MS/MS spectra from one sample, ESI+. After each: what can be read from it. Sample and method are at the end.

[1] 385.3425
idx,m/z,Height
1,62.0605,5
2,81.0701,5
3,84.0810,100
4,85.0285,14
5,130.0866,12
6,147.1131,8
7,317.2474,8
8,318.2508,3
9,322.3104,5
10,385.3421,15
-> C22H45N2O3+; most likely C22H44N2O3 as [M+H]+. No structure assigned. Likely class: Carboxylic acids and derivatives. Elutes at 5.2 min.
Chance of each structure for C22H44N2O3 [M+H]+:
2-amino-6-(hexadecanoylamino)hexanoic acid, CCCCCCCCCCCCCCCC(=O)NCCCCC(N)C(=O)O (0.18)
Lys-C16:0, CCCCCCCCCCCCCCCC(=O)NC(CCCCN)C(=O)O (0.12)
not listed (0.70)
Annotated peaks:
62.0605 C2H8NO+
81.0701 C6H9+
84.0810 C5H10N+
85.0285 C4H5O2+
130.0866 C6H12NO2+
147.1131 C6H15N2O2+
322.3104 C21H40NO+ loss of CH5NO2
385.3421 C22H45N2O3+ (precursor)

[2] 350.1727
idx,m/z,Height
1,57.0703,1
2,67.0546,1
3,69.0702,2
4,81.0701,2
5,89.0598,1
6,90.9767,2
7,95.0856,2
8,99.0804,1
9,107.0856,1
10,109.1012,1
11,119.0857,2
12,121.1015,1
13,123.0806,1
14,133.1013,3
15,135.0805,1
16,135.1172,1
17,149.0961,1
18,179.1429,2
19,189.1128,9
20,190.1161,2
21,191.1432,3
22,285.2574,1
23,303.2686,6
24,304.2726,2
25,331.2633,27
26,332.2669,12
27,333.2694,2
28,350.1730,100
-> Ion formula C20H25NNaO3+; adduct and structure open. This ion alone may not settle the call. Elutes at 5.2 min.

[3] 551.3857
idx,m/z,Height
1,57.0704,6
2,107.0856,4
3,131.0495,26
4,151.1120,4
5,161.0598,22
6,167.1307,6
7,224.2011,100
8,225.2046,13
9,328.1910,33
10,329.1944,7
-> Small ions: 57.0704 C4H9+. Candidate ion formulas, none certain: C34H51N2O4+ (89% of fragment height). Elutes at 5.2 min.

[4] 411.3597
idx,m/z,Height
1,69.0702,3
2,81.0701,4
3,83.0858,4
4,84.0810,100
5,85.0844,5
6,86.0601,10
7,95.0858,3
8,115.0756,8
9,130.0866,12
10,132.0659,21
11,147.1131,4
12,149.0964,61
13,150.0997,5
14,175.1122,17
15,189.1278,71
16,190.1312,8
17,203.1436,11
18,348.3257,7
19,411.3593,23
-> C24H47N2O3+; most likely C24H46N2O3 as [M+H]+. No structure assigned. Likely class: Carboxylic acids and derivatives. This scan alone may not settle the call. Elutes at 5.3 min.
Annotated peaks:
83.0858 C6H11+
84.0810 C5H10N+
86.0601 C4H8NO+
115.0756 C6H11O2+
130.0866 C6H12NO2+
132.0659 C5H10NO3+
149.0964 C10H13O+
175.1122 C12H15O+
189.1278 C13H17O+
203.1436 C14H19O+
348.3257 C23H42NO+ loss of CH5NO2
411.3593 C24H47N2O3+ (precursor)

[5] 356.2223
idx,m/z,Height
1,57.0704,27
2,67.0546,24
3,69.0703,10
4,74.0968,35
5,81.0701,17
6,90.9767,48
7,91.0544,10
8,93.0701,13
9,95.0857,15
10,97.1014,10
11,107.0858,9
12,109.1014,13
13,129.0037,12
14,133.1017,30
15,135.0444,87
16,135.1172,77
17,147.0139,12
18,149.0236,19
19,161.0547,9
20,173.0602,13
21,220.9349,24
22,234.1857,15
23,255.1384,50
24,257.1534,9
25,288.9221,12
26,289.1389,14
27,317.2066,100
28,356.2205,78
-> Small ions: 135.1172 C10H15+, 133.1017 C10H13+, 109.1014 C8H13+, 107.0858 C8H11+, 97.1014 C7H13+, 95.0857 C7H11+, 93.0701 C7H9+, 91.0544 C7H7+, 81.0701 C6H9+, 74.0968 C4H12N+, 69.0703 C5H9+, 67.0546 C5H7+, 57.0704 C4H9+. Elutes at 5.3 min.

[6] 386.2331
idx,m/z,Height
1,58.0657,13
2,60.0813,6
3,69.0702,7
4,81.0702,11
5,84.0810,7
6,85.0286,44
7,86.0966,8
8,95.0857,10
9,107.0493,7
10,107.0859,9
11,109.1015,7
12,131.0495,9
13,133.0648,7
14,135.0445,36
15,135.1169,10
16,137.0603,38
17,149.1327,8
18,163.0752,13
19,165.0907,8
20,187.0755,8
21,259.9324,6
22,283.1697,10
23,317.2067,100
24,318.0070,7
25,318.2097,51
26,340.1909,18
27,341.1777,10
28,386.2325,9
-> Losses from the precursor: C2H6O to 340.1909. Small ions: 149.1327 C11H17+, 137.0603 C8H9O2+, 135.1169 C10H15+, 109.1015 C8H13+, 107.0859 C8H11+, 107.0493 C7H7O+, 95.0857 C7H11+, 86.0966 C5H12N+, 85.0286 C4H5O2+, 84.0810 C5H10N+, 81.0702 C6H9+, 69.0702 C5H9+, 60.0813 C3H10N+, 58.0657 C3H8N+. Commonly read as 85.0286 (the acylcarnitine marker), though other structures fit. Elutes at 5.4 min.

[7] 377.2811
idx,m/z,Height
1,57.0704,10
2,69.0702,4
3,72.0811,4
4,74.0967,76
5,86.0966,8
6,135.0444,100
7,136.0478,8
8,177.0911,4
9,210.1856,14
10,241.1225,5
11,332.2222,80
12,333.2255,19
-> Ion formula probably C22H37N2O3+. Elutes at 5.4 min.
Annotated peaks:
57.0704 C4H9+
69.0702 C5H9+
72.0811 C4H10N+
74.0967 C4H12N+
86.0966 C5H12N+
135.0444 C8H7O2+
177.0911 C11H13O2+
210.1856 C13H24NO+ loss of C9H13NO2
332.2222 C20H30NO3+ loss of C2H7N

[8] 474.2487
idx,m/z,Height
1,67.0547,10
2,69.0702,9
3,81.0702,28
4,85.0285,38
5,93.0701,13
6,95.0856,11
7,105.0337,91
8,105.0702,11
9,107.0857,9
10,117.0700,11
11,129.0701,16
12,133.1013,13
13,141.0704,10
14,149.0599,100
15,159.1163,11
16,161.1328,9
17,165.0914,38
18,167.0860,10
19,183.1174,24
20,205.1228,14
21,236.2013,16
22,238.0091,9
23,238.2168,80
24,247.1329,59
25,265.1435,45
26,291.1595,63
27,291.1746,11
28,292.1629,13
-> Ion formula probably C26H36NO7+. Elutes at 5.5 min.
Chance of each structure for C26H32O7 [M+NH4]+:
CC12OC3CC(O1)C1(C=O)C4CCC5(C)C(c6ccc(=O)oc6)CCC5(O)C4CCC1(C3)O2 (0.14)
not listed (0.86)
Annotated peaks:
67.0547 C5H7+
69.0702 C5H9+
81.0702 C6H9+
85.0285 C4H5O2+
93.0701 C7H9+
95.0856 C7H11+
105.0337 C7H5O+
105.0702 C8H9+
107.0857 C8H11+
117.0700 C9H9+
129.0701 C10H9+
133.1013 C10H13+
141.0704 C11H9+
149.0599 C9H9O2+
159.1163 C12H15+
161.1328 C12H17+
165.0914 C10H13O2+
167.0860 C13H11+
183.1174 C14H15+
205.1228 C13H17O2+
236.2013 C15H26NO+
238.2168 C15H28NO+
247.1329 C15H19O3+
265.1435 C15H21O4+
291.1595 C17H23O4+ loss of C9H13NO3
291.1746 C21H23O+ loss of C5H13NO6

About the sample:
Source: Homo sapiens
MS platform: Q Exactive
Study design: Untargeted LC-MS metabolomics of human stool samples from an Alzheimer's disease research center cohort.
Run details: material: stool
Project: U19 Stanford ADRC Samples
Keywords: metabolomics, stool samples
